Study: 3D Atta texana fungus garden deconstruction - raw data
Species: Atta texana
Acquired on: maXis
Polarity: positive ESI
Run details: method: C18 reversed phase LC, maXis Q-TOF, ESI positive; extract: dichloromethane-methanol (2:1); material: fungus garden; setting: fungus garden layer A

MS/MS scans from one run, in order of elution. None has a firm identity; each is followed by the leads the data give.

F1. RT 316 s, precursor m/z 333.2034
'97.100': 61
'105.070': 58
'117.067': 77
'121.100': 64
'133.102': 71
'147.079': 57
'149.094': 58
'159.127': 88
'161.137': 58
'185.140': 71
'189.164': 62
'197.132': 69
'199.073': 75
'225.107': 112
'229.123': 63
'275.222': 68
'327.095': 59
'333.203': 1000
Best ion formula, uncertain: C18H30NaO4+. This scan alone may not settle the call.

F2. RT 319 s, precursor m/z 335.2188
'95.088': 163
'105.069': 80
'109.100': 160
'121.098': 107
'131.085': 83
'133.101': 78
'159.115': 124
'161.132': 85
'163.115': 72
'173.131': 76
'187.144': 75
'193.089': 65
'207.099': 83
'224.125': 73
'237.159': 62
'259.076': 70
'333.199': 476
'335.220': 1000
C18H32NaO4+; most likely C18H32O4 as [M+Na]+. No structure assigned.

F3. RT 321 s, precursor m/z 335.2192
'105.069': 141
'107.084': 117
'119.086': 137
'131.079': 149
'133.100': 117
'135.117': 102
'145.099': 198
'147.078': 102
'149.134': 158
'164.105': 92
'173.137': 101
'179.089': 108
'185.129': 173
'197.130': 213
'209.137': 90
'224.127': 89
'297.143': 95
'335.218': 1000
Best ion formula, uncertain: C18H32NaO4+. This scan alone may not settle the call.

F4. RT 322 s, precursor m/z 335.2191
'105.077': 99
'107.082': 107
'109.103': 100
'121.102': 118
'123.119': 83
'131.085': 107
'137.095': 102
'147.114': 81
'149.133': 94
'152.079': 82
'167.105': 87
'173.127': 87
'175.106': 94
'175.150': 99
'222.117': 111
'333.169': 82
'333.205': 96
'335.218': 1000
Best ion formula, uncertain: C18H32NaO4+. This scan alone may not settle the call.

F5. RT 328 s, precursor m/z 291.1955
'105.069': 201 <C8H9+>
'107.050': 423 <C7H7O+>
'119.086': 243 <C9H11+>
'133.100': 305
'139.075': 158 <C8H11O2+>
'147.083': 168
'149.097': 212
'151.112': 172 <C10H15O+>
'165.094': 350
'175.113': 407 <C12H15O+>
'177.124': 177
'179.105': 162
'191.104': 195
'193.123': 323 <C12H17O2+>
'207.099': 190
'245.189': 1000 <C17H25O+>
'246.194': 222
'263.197': 234
Ion formula C18H27O3+; adduct and structure open. This scan alone may not settle the call. Confidence 0.96.

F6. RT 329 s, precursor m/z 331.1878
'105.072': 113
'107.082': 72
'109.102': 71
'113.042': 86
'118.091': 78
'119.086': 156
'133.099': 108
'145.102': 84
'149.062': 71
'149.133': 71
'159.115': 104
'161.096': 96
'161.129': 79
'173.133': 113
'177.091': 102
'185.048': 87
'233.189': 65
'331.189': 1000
Best ion formula, uncertain: C18H28NaO4+.

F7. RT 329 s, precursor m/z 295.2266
'95.087': 298
'105.070': 582 <C8H9+>
'107.086': 709 <C8H11+>
'119.084': 417
'131.086': 379 <C10H11+>
'133.103': 403
'135.117': 267 <C10H15+>
'145.101': 574 <C11H13+>
'147.117': 559 <C11H15+>
'149.133': 354 <C11H17+>
'151.112': 825 <C10H15O+>
'159.116': 253 <C12H15+>
'161.132': 351 <C12H17+>
'163.112': 505 <C11H15O+>
'165.124': 299
'175.148': 283 <C13H19+>
'277.218': 1000
'278.218': 270
Ion formula C18H31O3+; adduct and structure open. Confidence 1.00.

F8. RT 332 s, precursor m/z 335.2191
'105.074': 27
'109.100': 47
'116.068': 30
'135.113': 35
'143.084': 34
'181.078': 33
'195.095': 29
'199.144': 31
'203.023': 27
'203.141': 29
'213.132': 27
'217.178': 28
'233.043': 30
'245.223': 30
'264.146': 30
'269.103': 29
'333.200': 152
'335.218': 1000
Best ion formula, uncertain: C18H32NaO4+.

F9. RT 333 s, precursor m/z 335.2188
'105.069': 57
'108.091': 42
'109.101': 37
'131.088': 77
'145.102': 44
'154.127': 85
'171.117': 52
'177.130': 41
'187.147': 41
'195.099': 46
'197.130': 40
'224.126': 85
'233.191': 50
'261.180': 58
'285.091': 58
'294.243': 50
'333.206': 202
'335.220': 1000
Best ion formula, uncertain: C18H32NaO4+.

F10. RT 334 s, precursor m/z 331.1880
'105.034': 264 <C7H5O+>
'149.060': 1000 <C9H9O2+>
'150.063': 73
'331.190': 120 <C18H28NaO4+ (precursor)>
Best ion formula, uncertain: C18H28NaO4+. This scan alone may not settle the call. Confidence 0.82.

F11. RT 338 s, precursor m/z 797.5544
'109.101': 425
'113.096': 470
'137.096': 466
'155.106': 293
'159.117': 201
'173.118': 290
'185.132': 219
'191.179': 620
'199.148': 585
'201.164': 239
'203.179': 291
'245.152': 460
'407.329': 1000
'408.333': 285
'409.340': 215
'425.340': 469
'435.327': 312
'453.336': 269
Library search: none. No confident formula. Small ions: 173.118 C9H17O3+, 159.117 C12H15+, 137.096 C9H13O+, 113.096 C7H13O+, 109.101 C8H13+.

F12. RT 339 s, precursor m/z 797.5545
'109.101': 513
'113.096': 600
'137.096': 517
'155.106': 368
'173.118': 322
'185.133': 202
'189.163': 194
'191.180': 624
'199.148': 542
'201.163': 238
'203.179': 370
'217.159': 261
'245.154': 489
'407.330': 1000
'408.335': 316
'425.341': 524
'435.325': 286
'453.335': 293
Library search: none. No confident formula. Small ions: 109.101 C8H13+.

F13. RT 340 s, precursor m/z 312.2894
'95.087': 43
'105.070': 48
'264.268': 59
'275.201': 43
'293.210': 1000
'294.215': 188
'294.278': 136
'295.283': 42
Ion formula C19H38NO2+; adduct and structure open. Some main peaks are unassigned, so the spectrum may be mixed.

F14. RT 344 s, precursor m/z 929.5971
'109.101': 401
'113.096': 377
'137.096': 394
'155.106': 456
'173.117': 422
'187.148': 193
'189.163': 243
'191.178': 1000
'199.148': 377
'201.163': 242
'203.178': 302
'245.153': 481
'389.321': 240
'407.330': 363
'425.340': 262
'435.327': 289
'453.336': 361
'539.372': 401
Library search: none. No confident formula. Small ions: 113.096 C7H13O+, 109.101 C8H13+.

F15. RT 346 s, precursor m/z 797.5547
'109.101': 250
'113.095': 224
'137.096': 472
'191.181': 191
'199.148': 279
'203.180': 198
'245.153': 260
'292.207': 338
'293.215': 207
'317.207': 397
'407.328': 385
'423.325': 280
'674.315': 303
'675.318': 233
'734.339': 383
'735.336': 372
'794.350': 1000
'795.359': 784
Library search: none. No confident formula. Small ions: 137.096 C9H13O+, 109.101 C8H13+.

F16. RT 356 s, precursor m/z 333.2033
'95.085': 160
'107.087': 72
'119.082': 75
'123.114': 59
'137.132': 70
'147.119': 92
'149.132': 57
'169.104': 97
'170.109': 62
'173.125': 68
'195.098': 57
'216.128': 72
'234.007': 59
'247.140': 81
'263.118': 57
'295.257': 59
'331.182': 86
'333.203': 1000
Best ion formula, uncertain: C18H30NaO4+.

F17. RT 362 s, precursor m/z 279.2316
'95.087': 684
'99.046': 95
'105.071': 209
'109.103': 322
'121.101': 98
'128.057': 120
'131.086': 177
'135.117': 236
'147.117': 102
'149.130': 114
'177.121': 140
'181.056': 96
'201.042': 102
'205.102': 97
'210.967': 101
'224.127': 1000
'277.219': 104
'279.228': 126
Ion formula C18H31O2+; adduct and structure open. Some main peaks are unassigned, so the spectrum may be mixed.

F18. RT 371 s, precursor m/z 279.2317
'95.086': 1000 <C7H11+>
'105.070': 414 <C8H9+>
'107.086': 470 <C8H11+>
'109.100': 603 <C8H13+>
'119.087': 375
'121.101': 335 <C9H13+>
'123.115': 203
'131.086': 316 <C10H11+>
'133.101': 168
'135.079': 138
'135.117': 352 <C10H15+>
'136.121': 138
'145.101': 190 <C11H13+>
'147.116': 154 <C11H15+>
'149.133': 262
'159.119': 142
'161.133': 253 <C12H17+>
'224.130': 139
Tentatively the lipid FA 18:3 (C18H30O2, [M+H]+). Confidence 0.52.

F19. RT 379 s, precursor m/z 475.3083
'131.084': 84
'135.118': 116
'159.118': 84
'161.098': 198
'173.132': 77 <C13H17+>
'177.087': 78
'179.107': 1000 <C11H15O2+>
'189.092': 174
'190.095': 90
'191.104': 86
'197.133': 97 <C15H17+>
'201.128': 83 <C14H17O+>
'207.102': 161 <C12H15O3+>
'215.144': 492 <C15H19O+>
'233.153': 234 <C15H21O2+>
'285.224': 86
'303.233': 348 <C20H31O2+>
'473.323': 105
Best ion formula, uncertain: C28H43O6+. Confidence 0.80.

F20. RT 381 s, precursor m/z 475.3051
'125.133': 65 <C9H17+>
'135.080': 52 <C9H11O+>
'137.059': 71 <C8H9O2+>
'161.096': 153 <C11H13O+>
'163.077': 43
'173.095': 49 <C12H13O+>
'179.106': 1000 <C11H15O2+>
'180.111': 69
'189.092': 115
'197.132': 50 <C15H17+>
'207.100': 64
'215.143': 237 <C15H19O+>
'216.145': 51
'229.156': 44
'233.154': 114 <C15H21O2+>
'243.136': 68
'285.223': 69
'303.232': 225 <C20H31O2+>
Best ion formula, uncertain: C28H43O6+. Confidence 0.80.

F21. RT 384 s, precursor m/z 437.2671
'95.087': 57
'97.102': 69
'98.985': 158 <H4O4P+>
'109.065': 62 <C7H9O+>
'109.103': 70
'121.100': 69 <C9H13+>
'135.118': 65
'149.130': 87
'155.009': 208
'163.147': 47
'173.021': 52 <C3H10O6P+>
'199.145': 42
'225.158': 46
'247.235': 51
'265.252': 84 <C18H33O+>
'339.288': 1000 <C21H39O3+>
'340.290': 269
Probably LPA 18:1, C21H41O7P, as [M+H]+. This scan alone may not settle the call. Confidence 0.83.

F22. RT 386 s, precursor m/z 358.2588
'100.040': 217 <C4H6NO2+>
'102.054': 533 <C4H8NO2+>
'126.056': 72 <C6H8NO2+>
'144.064': 45
'145.099': 82
'154.050': 199 <C7H8NO3+>
'158.117': 1000 <C8H16NO2+>
'159.121': 108
'172.061': 902 <C7H10NO4+>
'214.185': 137
'218.137': 299 <C10H20NO4+>
'219.144': 53
'228.123': 156 <C11H18NO4+>
C19H36NO5+; most likely C19H35NO5 as [M+H]+. No structure assigned. Confidence 0.86.

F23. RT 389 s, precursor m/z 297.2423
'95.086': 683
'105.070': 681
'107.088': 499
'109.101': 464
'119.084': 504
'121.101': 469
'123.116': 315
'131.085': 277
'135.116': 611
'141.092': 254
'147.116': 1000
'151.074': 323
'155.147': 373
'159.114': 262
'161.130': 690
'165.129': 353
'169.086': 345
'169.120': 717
Ion formula C18H33O3+; adduct and structure open. This scan alone may not settle the call.

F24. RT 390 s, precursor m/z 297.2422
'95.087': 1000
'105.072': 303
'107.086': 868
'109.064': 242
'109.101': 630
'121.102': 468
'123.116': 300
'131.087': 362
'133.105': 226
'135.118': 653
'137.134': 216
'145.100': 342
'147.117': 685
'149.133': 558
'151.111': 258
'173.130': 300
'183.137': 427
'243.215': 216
Ion formula C18H33O3+; adduct and structure open.

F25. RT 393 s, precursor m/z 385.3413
'95.086': 221 <C7H11+>
'97.064': 71 <C6H9O+>
'107.086': 125 <C8H11+>
'109.101': 134 <C8H13+>
'121.101': 142 <C9H13+>
'133.104': 66
'135.118': 54
'149.131': 101
'177.162': 72
'268.299': 1000 <C18H38N+>
'269.301': 146
'282.310': 99
'292.299': 319 <C20H38N+>
'293.292': 98
'310.309': 542 <C20H40NO+>
'311.309': 145
'324.323': 58
'385.340': 172 <C22H45N2O3+ (precursor)>
Best ion formula, uncertain: C22H45N2O3+. This scan alone may not settle the call. Confidence 0.82.
